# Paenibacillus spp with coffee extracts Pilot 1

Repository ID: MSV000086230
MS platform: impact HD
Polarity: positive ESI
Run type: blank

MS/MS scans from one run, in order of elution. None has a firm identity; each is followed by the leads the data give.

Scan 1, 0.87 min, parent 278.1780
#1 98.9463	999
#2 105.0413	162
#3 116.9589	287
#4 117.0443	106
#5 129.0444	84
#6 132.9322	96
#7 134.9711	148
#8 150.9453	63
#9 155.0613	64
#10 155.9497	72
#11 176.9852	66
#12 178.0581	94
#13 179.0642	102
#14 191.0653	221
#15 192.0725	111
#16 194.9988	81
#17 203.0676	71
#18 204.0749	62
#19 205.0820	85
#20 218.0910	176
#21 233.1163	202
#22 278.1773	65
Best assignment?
Unknown.

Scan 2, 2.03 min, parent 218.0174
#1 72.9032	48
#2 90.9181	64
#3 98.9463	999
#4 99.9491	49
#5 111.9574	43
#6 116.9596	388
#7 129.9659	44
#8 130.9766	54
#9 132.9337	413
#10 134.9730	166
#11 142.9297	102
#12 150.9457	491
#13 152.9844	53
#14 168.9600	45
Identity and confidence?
Reads as inorganic or metal-containing ion. (p = 0.80)

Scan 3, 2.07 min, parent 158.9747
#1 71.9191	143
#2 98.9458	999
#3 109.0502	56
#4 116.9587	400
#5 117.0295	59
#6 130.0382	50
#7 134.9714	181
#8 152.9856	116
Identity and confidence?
Reads as inorganic or metal-containing ion. (p = 0.80)

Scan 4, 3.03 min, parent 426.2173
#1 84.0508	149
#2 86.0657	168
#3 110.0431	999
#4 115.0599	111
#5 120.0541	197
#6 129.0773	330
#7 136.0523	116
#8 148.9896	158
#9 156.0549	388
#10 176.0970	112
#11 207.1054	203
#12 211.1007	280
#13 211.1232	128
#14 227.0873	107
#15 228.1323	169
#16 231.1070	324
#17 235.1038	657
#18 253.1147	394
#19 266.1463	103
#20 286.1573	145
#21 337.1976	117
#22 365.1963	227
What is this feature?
Fragments with one fitting formula: 156.0549 C9H6N3+.

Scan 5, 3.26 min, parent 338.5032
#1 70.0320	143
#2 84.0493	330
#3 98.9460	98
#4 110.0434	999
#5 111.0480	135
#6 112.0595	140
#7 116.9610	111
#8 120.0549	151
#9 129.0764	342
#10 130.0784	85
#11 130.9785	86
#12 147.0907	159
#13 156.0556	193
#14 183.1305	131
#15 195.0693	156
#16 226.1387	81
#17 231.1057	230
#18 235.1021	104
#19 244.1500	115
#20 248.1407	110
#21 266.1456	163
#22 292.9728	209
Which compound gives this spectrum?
Fragments with one fitting formula: 120.0549 C6H6N3+.
